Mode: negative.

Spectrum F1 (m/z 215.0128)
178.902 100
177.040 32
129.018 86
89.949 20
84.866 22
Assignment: Ion formula probably C6H10ClO6-. The selected precursor is its M+2 isotope peak. It comes off at 3.4 min. CE 30.

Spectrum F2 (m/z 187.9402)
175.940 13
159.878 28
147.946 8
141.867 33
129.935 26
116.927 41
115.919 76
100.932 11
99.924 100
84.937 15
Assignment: Likely inorganic or metal-containing ion. It comes off at 3.5 min. CE 30.

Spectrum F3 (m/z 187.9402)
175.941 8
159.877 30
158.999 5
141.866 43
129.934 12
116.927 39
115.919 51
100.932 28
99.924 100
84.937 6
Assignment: Likely inorganic or metal-containing ion. It comes off at 3.6 min. CE 30.

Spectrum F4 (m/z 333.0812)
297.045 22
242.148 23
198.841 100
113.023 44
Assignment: Composition C13H17O10-; not identified further. This scan alone may not settle the call. Some main peaks are unassigned, so the spectrum may be mixed. It comes off at 3.6 min. CE 30.

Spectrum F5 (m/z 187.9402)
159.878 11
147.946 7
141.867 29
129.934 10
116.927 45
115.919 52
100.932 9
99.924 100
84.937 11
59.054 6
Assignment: Likely inorganic or metal-containing ion. It comes off at 3.5 min. CE 30.

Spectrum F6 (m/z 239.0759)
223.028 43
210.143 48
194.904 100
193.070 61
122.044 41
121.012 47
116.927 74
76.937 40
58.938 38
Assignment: Ion formula probably C8H15O8-. Some main peaks are unassigned, so the spectrum may be mixed. It comes off at 3.4 min. CE 30.

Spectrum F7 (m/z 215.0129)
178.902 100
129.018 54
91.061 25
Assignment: Composition C6H10ClO6-; not identified further. The selected precursor is its M+2 isotope peak. It comes off at 3.5 min. CE 30.

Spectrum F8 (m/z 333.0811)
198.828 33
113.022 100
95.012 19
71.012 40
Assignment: Composition C13H17O10-; not identified further. This scan alone may not settle the call. It comes off at 3.5 min. CE 30.
Annotated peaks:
71.012 C3H3O2-
95.012 C5H3O2-
113.022 C5H5O3-

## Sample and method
Sample origin: Homo sapiens
MS platform: Thermo Q Exactive Plus Orbitrap
Study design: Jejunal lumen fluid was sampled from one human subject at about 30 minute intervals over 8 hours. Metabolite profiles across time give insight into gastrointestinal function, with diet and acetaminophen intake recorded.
Time: time point 1
Method: HILIC, negative mode
Material: jejunum lumen supernatant
Sample metadata: factor: Time point 1
Data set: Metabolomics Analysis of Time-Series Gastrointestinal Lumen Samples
